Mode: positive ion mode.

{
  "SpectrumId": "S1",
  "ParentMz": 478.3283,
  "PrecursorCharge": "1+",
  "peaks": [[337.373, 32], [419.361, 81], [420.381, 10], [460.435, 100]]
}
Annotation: Tentative composition C24H49NO6P+. Eluted at 1079 s.

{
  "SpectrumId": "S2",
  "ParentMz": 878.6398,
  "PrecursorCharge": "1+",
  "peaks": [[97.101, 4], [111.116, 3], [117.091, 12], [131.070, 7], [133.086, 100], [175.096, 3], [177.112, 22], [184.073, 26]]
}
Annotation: Tentatively CCCCCCCCCCCCCOCCOCCOCCOCCOCCOCCOCCOCCOCCOCCOCCOCCOCCOCCOCCO or a related isomer (C43H88O16, [M+NH4]+). Likely class: Organooxygen compounds. Eluted at 1076 s.
Possible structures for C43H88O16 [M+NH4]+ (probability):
  CCCCCCCCCCCCCOCCOCCOCCOCCOCCOCCOCCOCCOCCOCCOCCOCCOCCOCCOCCO: 12%
  CC(C)CCCCCCCCCCOCCOCCOCCOCCOCCOCCOCCOCCOCCOCCOCCOCCOCCOCCOCCO: 12%
  none of these: 76%
Fragment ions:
  117.091 C6H13O2+
  131.070 C6H11O3+
  133.086 C6H13O3+
  177.112 C8H17O4+
  184.073 C9H12O4+•

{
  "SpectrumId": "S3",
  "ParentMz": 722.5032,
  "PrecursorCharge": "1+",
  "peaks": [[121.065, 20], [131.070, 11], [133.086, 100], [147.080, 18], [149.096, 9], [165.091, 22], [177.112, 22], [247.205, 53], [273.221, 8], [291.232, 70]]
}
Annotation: Tentatively CCCCCCCCCc1ccc(OCCOCCOCCOCCOCCOCCOCCOCCOCCOCCOCCO)cc1 or a related isomer (C37H68O12, [M+NH4]+). Likely class: Phenol ethers. Eluted at 979 s.
Possible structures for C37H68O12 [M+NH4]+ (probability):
  CCCCCCCCCc1ccc(OCCOCCOCCOCCOCCOCCOCCOCCOCCOCCOCCO)cc1: 22%
  CCCCCCC(C)(C)c1ccc(OCCOCCOCCOCCOCCOCCOCCOCCOCCOCCOCCO)cc1: 5%
  CCC(C)CCC(CC)c1ccc(OCCOCCOCCOCCOCCOCCOCCOCCOCCOCCOCCO)cc1: 5%
  CCCCCC(C)(CC)c1ccc(OCCOCCOCCOCCOCCOCCOCCOCCOCCOCCOCCO)cc1: 4%
  none of these: 64%
Fragment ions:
  121.065 C8H9O+
  131.070 C6H11O3+
  133.086 C6H13O3+
  147.080 C10H11O+
  149.096 C10H13O+
  165.091 C10H13O2+
  177.112 C8H17O4+
  247.205 C17H27O+
  273.221 C19H29O+
  291.232 C19H31O2+

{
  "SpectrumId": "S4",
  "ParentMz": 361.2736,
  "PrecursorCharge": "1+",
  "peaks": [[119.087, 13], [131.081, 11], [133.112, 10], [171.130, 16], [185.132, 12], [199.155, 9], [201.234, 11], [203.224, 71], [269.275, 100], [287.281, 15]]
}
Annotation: The ion is C23H37O3+. This scan alone may not settle the call. Some main peaks are unassigned, so the spectrum may be mixed. Eluted at 973 s.

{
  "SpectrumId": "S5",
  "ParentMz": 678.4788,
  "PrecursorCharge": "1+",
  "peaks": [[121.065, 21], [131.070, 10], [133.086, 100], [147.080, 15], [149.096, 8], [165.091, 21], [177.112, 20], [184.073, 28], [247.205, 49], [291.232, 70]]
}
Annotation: Tentatively CCCCCCCCCc1ccc(OCCOCCOCCOCCOCCOCCOCCOCCOCCOCCO)cc1 or a related isomer (C35H64O11, [M+NH4]+). Likely class: Phenol ethers. Eluted at 1037 s.
Possible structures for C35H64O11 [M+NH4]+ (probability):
  CCCCCCCCCc1ccc(OCCOCCOCCOCCOCCOCCOCCOCCOCCOCCO)cc1: 18%
  CC(C)CC(C)CC(C)c1ccc(OCCOCCOCCOCCOCCOCCOCCOCCOCCOCCO)cc1: 6%
  CCC(C)CCC(CC)c1ccc(OCCOCCOCCOCCOCCOCCOCCOCCOCCOCCO)cc1: 6%
  CCCCCCC(C)(C)c1ccc(OCCOCCOCCOCCOCCOCCOCCOCCOCCOCCO)cc1: 4%
  CC(C)CCCCCCc1ccc(OCCOCCOCCOCCOCCOCCOCCOCCOCCOCCO)cc1: 3%
  none of these: 63%
Fragment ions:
  121.065 C8H9O+
  131.070 C6H11O3+
  133.086 C6H13O3+
  147.080 C10H11O+
  149.096 C10H13O+
  165.091 C10H13O2+
  177.112 C8H17O4+
  184.073 C9H12O4+•
  247.205 C17H27O+
  291.232 C19H31O2+

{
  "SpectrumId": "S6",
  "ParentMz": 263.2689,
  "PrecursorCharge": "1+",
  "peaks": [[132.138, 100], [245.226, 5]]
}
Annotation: Tentative composition C14H35N2O2+. Eluted at 1002 s.
Fragment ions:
  132.138 C7H18NO+ loss of C7H17NO

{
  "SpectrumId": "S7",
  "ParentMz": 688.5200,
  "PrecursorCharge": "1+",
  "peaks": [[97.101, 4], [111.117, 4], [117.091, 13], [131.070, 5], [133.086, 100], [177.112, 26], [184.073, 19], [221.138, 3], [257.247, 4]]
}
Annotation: Tentatively CCCCCCCCCCCCOCCOCCOCCOCCOCCOCCOCCOCCOCCOCCOCCO or a related isomer (C34H70O12, [M+NH4]+). Likely class: Organooxygen compounds. Eluted at 1041 s.
Possible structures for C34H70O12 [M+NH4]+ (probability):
  CCCCCCCCCCCCOCCOCCOCCOCCOCCOCCOCCOCCOCCOCCOCCO: 69%
  none of these: 31%
Fragment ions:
  97.101 C7H13+
  111.117 C8H15+
  117.091 C6H13O2+
  131.070 C6H11O3+
  133.086 C6H13O3+
  177.112 C8H17O4+
  184.073 C9H12O4+•

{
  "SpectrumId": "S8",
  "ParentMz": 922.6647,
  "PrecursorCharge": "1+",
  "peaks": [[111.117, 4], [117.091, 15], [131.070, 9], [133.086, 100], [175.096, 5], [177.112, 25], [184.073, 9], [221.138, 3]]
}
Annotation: Tentative composition C45H96NO17+. Eluted at 1003 s.
Possible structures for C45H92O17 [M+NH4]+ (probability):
  CCCCCCCCCCCCCOCCOCCOCCOCCOCCOCCOCCOCCOCCOCCOCCOCCOCCOCCOCCOCCO: 25%
  CC(C)CCCCCCCCCCOCCOCCOCCOCCOCCOCCOCCOCCOCCOCCOCCOCCOCCOCCOCCOCCO: 6%
  none of these: 69%
Fragment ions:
  117.091 C6H13O2+
  131.070 C6H11O3+
  133.086 C6H13O3+
  175.096 C8H15O4+
  177.112 C8H17O4+

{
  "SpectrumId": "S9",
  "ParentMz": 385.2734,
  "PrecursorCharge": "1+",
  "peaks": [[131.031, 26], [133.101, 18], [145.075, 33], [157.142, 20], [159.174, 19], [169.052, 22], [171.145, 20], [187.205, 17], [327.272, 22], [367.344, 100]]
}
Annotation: The ion is C25H37O3+. This scan alone may not settle the call. Some main peaks are unassigned, so the spectrum may be mixed. Eluted at 980 s.

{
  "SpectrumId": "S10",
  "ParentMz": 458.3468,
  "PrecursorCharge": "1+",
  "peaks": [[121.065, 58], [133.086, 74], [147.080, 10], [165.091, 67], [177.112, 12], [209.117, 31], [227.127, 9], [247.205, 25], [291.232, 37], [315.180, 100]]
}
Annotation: Tentatively CCCCCCC(C)(C)c1ccc(OCCOCCOCCOCCOCCO)cc1 or a related isomer (C25H44O6, [M+NH4]+). Likely class: Benzene and substituted derivatives. Eluted at 989 s.
Possible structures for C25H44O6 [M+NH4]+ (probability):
  CCCCCCC(C)(C)c1ccc(OCCOCCOCCOCCOCCO)cc1: 26%
  CCCCCCCCCc1ccc(OCCOCCOCCOCCOCCO)cc1: 11%
  CCCCCC(C)(CC)c1ccc(OCCOCCOCCOCCOCCO)cc1: 4%
  CCC(C)CCC(CC)c1ccc(OCCOCCOCCOCCOCCO)cc1: 4%
  none of these: 55%
Fragment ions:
  121.065 C8H9O+
  147.080 C10H11O+
  165.091 C10H13O2+
  209.117 C12H17O3+
  227.127 C12H19O4+
  247.205 C17H27O+
  315.180 C16H27O6+ loss of C9H21N

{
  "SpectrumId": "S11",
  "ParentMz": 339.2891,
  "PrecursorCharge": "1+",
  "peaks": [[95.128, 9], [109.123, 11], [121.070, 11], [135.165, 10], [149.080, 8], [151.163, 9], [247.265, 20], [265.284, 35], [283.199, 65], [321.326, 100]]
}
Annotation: Tentative composition C21H39O3+. This scan alone may not settle the call. Some main peaks are unassigned, so the spectrum may be mixed. Eluted at 966 s.

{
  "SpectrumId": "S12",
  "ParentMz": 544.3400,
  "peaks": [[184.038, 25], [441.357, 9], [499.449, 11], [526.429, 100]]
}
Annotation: The ion is C28H51NO7P+. This scan alone may not settle the call. Some main peaks are unassigned, so the spectrum may be mixed. Eluted at 1095 s.

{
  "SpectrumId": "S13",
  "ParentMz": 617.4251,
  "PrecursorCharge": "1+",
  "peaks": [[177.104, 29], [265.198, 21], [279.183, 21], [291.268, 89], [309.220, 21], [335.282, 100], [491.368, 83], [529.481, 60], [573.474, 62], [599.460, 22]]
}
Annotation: The ion is C33H61O10+. This scan alone may not settle the call. Some main peaks are unassigned, so the spectrum may be mixed. Eluted at 944 s.

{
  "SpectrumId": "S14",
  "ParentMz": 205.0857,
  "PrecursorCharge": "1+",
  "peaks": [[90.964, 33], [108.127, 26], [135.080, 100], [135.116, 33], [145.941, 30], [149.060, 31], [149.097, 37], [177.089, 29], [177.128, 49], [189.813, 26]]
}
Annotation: Tentative composition C12H13O3+. Eluted at 918 s.

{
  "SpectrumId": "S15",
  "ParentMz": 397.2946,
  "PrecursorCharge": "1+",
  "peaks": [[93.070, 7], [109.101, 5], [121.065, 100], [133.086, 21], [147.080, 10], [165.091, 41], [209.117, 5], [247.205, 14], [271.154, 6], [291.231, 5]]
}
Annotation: Tentatively nonoxynol 4, CCCCCCCCCc1ccc(OCCOCCOCCOCCO)cc1 or a related isomer (C23H40O5, [M+H]+). Eluted at 1038 s.
Possible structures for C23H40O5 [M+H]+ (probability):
  nonoxynol 4, CCCCCCCCCc1ccc(OCCOCCOCCOCCO)cc1: 8%
  CCCCCCC(C)(C)c1ccc(OCCOCCOCCOCCO)cc1: 6%
  none of these: 86%
Fragment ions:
  93.070 C7H9+
  109.101 C8H13+
  121.065 C8H9O+
  147.080 C10H11O+
  165.091 C10H13O2+
  209.117 C12H17O3+ loss of C11H24O2
  247.205 C17H27O+ loss of C6H14O4
  271.154 C14H23O5+ loss of C9H18
  291.231 C19H31O2+ loss of C4H10O3

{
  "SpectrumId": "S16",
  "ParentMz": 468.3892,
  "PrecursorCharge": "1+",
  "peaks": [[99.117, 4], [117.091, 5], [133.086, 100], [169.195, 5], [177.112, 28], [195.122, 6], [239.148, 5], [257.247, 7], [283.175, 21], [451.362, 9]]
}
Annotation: Tentatively Hexaethylene glycol monododecyl ether, CCCCCCCCCCCCOCCOCCOCCOCCOCCOCCO or a related isomer (C24H50O7, [M+NH4]+). Likely class: Organooxygen compounds. Eluted at 1070 s.
Possible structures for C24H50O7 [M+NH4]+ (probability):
  Hexaethylene glycol monododecyl ether, CCCCCCCCCCCCOCCOCCOCCOCCOCCOCCO: 34%
  none of these: 66%
Fragment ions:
  99.117 C7H15+
  117.091 C6H13O2+
  169.195 C12H25+
  195.122 C8H19O5+
  239.148 C10H23O6+
  257.247 C16H33O2+
  283.175 C12H27O7+ loss of C12H27N
  451.362 C24H51O7+ loss of NH3

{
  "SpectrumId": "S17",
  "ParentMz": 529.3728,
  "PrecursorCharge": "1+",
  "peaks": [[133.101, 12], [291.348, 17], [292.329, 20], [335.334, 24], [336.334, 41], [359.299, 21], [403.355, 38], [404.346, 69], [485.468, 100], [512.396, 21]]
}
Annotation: The ion is C29H53O8+. This scan alone may not settle the call. Some main peaks are unassigned, so the spectrum may be mixed. Eluted at 988 s.

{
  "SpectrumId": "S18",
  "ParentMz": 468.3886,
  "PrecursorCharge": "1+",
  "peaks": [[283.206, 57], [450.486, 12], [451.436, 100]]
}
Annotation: The ion is C24H54NO7+. This scan alone may not settle the call. Some main peaks are unassigned, so the spectrum may be mixed. Eluted at 988 s.

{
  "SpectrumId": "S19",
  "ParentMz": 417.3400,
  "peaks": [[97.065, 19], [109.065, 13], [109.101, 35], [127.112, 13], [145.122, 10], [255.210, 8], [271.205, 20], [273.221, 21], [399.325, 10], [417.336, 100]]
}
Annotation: Fragments with one fitting formula: 109.101 C8H13+. Eluted at 1050 s.

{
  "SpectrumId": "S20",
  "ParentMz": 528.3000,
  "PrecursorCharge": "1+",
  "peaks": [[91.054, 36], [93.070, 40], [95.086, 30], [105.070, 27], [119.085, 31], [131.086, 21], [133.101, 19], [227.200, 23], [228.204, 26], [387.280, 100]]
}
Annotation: Neutral losses: C2H8NO4P to 387.280. Fragments with one fitting formula: 133.101 C10H13+, 131.086 C10H11+, 119.085 C9H11+, 105.070 C8H9+, 95.086 C7H11+, 93.070 C7H9+, 91.054 C7H7+. Often a marker: 91.054 (benzyl or tropylium); isomers are possible. Eluted at 944 s.

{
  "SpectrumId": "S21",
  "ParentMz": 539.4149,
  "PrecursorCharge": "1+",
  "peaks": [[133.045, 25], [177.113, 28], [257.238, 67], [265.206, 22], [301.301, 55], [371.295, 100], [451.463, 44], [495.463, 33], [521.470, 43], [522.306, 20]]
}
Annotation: Tentative composition C28H59O9+. This scan alone may not settle the call. Some main peaks are unassigned, so the spectrum may be mixed. Eluted at 1092 s.

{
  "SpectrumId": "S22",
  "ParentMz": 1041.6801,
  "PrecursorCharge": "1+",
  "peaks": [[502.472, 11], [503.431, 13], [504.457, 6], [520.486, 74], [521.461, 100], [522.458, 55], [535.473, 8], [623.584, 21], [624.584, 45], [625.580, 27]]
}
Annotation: Tentative composition C52H101N2O14P2+. The selected precursor is its M+2 isotope peak. Eluted at 986 s.

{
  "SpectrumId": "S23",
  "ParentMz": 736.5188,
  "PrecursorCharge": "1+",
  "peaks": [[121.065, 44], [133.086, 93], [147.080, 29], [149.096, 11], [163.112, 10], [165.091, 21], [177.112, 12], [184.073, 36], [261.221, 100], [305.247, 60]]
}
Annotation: Formula candidates: C38H74NO12+ (98% of fragment height). Eluted at 992 s.

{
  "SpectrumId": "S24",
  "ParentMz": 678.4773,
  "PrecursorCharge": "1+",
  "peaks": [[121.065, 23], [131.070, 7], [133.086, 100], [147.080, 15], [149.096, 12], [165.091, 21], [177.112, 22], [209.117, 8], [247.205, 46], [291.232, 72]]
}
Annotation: Tentatively CCCCCCCCCc1ccc(OCCOCCOCCOCCOCCOCCOCCOCCOCCOCCO)cc1 or a related isomer (C35H64O11, [M+NH4]+). Likely class: Phenol ethers. Eluted at 972 s.
Possible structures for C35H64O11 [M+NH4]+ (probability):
  CCCCCCCCCc1ccc(OCCOCCOCCOCCOCCOCCOCCOCCOCCOCCO)cc1: 18%
  CC(C)CC(C)CC(C)c1ccc(OCCOCCOCCOCCOCCOCCOCCOCCOCCOCCO)cc1: 6%
  CCC(C)CCC(CC)c1ccc(OCCOCCOCCOCCOCCOCCOCCOCCOCCOCCO)cc1: 6%
  CCCCCCC(C)(C)c1ccc(OCCOCCOCCOCCOCCOCCOCCOCCOCCOCCO)cc1: 4%
  CC(C)CCCCCCc1ccc(OCCOCCOCCOCCOCCOCCOCCOCCOCCOCCO)cc1: 3%
  none of these: 63%
Fragment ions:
  121.065 C8H9O+
  131.070 C6H11O3+
  133.086 C6H13O3+
  147.080 C10H11O+
  149.096 C10H13O+
  165.091 C10H13O2+
  177.112 C8H17O4+
  209.117 C12H17O3+
  247.205 C17H27O+
  291.232 C19H31O2+

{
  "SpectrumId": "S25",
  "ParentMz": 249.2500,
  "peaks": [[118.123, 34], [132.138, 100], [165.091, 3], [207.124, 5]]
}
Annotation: Unassigned. Eluted at 1089 s.

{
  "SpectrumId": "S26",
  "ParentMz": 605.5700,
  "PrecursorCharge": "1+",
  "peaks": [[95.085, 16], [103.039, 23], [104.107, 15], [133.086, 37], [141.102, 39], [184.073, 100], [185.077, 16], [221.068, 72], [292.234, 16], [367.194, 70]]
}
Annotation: Fragments with one fitting formula: 104.107 C5H14NO+, 103.039 C4H7O3+, 95.085 C7H11+. Often a marker: 104.107 (choline); isomers are possible. Eluted at 949 s.

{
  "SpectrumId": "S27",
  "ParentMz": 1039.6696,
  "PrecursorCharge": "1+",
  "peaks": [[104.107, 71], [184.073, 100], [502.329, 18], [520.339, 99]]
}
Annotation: Tentative composition C52H101N2O14P2+. Likely class: Glycerophospholipids. Eluted at 994 s.
Fragment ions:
  104.107 C5H14NO+
  184.073 C5H15NO4P+

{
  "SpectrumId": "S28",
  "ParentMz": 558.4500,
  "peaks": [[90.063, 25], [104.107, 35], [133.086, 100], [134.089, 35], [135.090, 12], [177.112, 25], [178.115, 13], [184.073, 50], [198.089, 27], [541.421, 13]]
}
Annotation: Fragments with one fitting formula: 104.107 C5H14NO+. Often a marker: 104.107 (choline); isomers are possible. Eluted at 1090 s.

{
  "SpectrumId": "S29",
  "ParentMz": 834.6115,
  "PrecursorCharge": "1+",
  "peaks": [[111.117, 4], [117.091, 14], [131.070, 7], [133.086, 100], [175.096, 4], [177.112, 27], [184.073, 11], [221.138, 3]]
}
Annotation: Ion C41H88NO15+, likely [M+NH4]+ of C41H84O15; structure open. Eluted at 995 s.
Possible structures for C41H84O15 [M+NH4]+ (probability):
  CCCCCCCCCCCCCOCCOCCOCCOCCOCCOCCOCCOCCOCCOCCOCCOCCOCCOCCO: 30%
  CC(C)CCCCCCCCCCOCCOCCOCCOCCOCCOCCOCCOCCOCCOCCOCCOCCOCCOCCO: 9%
  none of these: 61%
Fragment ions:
  117.091 C6H13O2+
  131.070 C6H11O3+
  133.086 C6H13O3+
  177.112 C8H17O4+
  184.073 C9H12O4+•

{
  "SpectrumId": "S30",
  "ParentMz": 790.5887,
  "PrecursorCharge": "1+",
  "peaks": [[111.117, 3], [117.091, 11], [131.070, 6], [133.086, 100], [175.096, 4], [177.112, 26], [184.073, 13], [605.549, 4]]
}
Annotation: Ion C39H84NO14+, likely [M+NH4]+ of C39H80O14; structure open. Likely class: Organooxygen compounds. Eluted at 1059 s.
Possible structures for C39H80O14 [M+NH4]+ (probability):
  CCCCCCCCCCCCCOCCOCCOCCOCCOCCOCCOCCOCCOCCOCCOCCOCCOCCO: 15%
  CC(C)CCCCCCCCCCOCCOCCOCCOCCOCCOCCOCCOCCOCCOCCOCCOCCOCCO: 11%
  none of these: 74%
Fragment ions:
  117.091 C6H13O2+
  131.070 C6H11O3+
  133.086 C6H13O3+
  175.096 C8H15O4+
  177.112 C8H17O4+
  184.073 C9H12O4+•

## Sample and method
Species: Mus musculus; MERS coronavirus
Acquired on: LTQ Orbitrap Velos
Strain: C57BL/6J-hDPP4
Dose: 5x10^6 pfu
Material: lung
Time: day 4
Method: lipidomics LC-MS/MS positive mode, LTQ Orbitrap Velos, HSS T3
Treatment: icMERS-CoV MA1 infection, 5x10^6 pfu
Title: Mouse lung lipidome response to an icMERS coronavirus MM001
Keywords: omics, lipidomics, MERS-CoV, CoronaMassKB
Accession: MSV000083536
